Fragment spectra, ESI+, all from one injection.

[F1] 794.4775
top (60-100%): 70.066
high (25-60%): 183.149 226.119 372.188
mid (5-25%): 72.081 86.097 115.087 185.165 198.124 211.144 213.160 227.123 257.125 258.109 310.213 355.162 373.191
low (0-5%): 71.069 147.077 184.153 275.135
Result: Tentatively CCC(C)C(NC(=O)C1CCCN1C(=O)C(CC(C)C)NC(=O)C(N)C(C)C)C(=O)N1CCCC1C(=O)NC(CCC(N)=O)C(=O)NC(CCC(N)=O)C(=O)O or a related isomer (C37H63N9O10, [M+H]+). Likely class: Polypeptides. (p = 0.51). Observed at 150 s.
Assigned peaks: 70.066 = C4H8N+ | 72.081 = C4H10N+ | 86.097 = C5H12N+ | 115.087 = C5H11N2O+ | 147.077 = C5H11N2O3+ | 183.149 = C10H19N2O+ | 185.165 = C10H21N2O+ | 198.124 = C9H16N3O2+ | 211.144 = C11H19N2O2+ | 213.160 = C11H21N2O2+ | 226.119 = C10H16N3O3+ | 257.125 = C10H17N4O4+ | 258.109 = C10H16N3O5+ | 310.213 = C16H28N3O3+ | 355.162 = C15H23N4O6+ | 372.188 = C15H26N5O6+

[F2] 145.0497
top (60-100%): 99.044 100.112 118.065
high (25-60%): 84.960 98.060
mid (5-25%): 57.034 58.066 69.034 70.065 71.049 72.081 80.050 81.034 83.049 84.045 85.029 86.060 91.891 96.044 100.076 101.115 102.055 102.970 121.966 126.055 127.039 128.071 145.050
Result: Precursor loses H2O to 127.039, CH2O2 to 99.044, CH2O2 + H2O to 81.034, C2H2O3 to 71.049. By mass alone: 127.039 C6H7O3+, 99.044 C5H7O2+, 96.044 C5H6NO+, 85.029 C4H5O2+, 84.045 C4H6NO+, 83.049 C5H7O+, 81.034 C5H5O+, 80.050 C5H6N+, 71.049 C4H7O+, 69.034 C4H5O+, 57.034 C3H5O+. Observed at 161 s.

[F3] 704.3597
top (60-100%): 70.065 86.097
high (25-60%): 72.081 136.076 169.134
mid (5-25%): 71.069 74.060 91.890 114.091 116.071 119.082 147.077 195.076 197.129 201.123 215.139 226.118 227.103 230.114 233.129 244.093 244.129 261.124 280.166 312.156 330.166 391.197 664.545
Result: Ranked ion formulas (unconfirmed): C32H54N3O14+ (score 0.19, explains 96%). By mass alone: 169.134 C9H17N2O+, 147.077 C5H11N2O3+, 136.076 C8H10NO+, 119.082 C4H11N2O2+, 116.071 C5H10NO2+, 114.091 C6H12NO+, 86.097 C5H12N+, 74.060 C3H8NO+, 72.081 C4H10N+, 70.065 C4H8N+. Observed at 123 s.

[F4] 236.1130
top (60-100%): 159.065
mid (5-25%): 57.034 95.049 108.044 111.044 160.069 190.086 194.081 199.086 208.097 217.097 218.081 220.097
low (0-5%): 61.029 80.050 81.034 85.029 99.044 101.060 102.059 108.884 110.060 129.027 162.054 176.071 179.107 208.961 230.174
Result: [M+NH4]+ of C9H14O6, probably triacetin, CC(=O)OCC(COC(C)=O)OC(C)=O. (p = 0.82). Observed at 156 s.
Ranked candidates for C9H14O6 [M+NH4]+: triacetin, CC(=O)OCC(COC(C)=O)OC(C)=O (82%) | something else (18%)
Assigned peaks: 57.034 = C3H5O+ | 61.029 = C2H5O2+ | 95.049 = C6H7O+ | 99.044 = C5H7O2+ | 101.060 = C5H9O2+ | 111.044 = C6H7O2+ | 159.065 = C7H11O4+ (loss of C2H7NO2)

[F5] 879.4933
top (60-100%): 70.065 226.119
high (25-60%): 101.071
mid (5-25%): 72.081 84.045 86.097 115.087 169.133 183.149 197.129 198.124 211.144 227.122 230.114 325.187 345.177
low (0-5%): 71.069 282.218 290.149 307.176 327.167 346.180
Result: By mass alone: 169.133 C9H17N2O+, 115.087 C5H11N2O+, 101.071 C4H9N2O+, 86.097 C5H12N+, 84.045 C4H6NO+, 72.081 C4H10N+, 70.065 C4H8N+. Observed at 125 s.

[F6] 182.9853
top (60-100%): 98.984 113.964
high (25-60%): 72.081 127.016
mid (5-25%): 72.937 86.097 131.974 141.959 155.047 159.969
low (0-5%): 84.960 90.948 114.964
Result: Likely inorganic or metal-containing ion. (p = 0.80). Observed at 158 s.

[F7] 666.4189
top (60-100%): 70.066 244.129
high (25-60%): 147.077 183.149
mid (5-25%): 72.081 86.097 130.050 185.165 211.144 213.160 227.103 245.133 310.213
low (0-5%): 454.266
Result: By mass alone: 147.077 C5H11N2O3+, 130.050 C5H8NO3+, 86.097 C5H12N+, 72.081 C4H10N+, 70.066 C4H8N+. Observed at 152 s.

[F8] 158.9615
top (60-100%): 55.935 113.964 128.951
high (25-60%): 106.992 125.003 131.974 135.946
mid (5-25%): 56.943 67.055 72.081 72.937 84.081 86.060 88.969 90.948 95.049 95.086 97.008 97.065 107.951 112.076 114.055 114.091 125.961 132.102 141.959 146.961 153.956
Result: Likely inorganic or metal-containing ion. (p = 0.80). Observed at 115 s.

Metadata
Organism: Homo sapiens
Mass spectrometer: Q Exactive
Material: human milk
Keywords: Human milk, Breastmilk
